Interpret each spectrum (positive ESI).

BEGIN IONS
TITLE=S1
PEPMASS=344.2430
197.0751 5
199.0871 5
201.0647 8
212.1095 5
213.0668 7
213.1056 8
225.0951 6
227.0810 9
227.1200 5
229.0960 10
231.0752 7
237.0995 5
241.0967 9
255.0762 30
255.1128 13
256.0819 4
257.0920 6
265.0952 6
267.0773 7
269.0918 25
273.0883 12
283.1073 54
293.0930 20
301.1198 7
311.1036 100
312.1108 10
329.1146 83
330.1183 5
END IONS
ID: Tentative composition C18H34NO5+. A better scan would help confirm this. Some main peaks are unassigned, so the spectrum may be mixed. Retention time: 208 s.

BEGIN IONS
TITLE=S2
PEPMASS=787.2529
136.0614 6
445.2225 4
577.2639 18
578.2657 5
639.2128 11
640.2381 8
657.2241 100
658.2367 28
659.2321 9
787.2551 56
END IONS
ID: Tentative composition C31H44N6O16P+. Likely class: Organooxygen compounds. Retention time: 160 s.
Structure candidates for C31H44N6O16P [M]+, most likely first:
- CC1Nc2nc(N)[nH]c(=O)c2[N+]2=CN(c3ccc(CC(O)C(O)C(O)COC4OC(COP(=O)(O)OC(CCC(=O)O)C(=O)O)C(O)C4O)cc3)C(C)C12 30%
- something else 70%

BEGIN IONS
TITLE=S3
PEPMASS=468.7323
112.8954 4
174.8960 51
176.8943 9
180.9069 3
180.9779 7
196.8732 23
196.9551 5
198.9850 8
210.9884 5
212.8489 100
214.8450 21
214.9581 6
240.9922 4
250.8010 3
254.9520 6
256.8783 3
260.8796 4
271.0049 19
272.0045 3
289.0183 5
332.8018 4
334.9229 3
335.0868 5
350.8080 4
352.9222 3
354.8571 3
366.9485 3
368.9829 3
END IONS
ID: Likely inorganic or metal-containing ion. Retention time: 15 s.

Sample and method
Organism or sample type: Ceratotherium simum simum
Instrument: maXis
Preparation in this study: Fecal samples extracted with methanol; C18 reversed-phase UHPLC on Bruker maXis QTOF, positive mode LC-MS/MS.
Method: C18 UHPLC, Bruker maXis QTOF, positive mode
Extract: methanol
Material: feces
Data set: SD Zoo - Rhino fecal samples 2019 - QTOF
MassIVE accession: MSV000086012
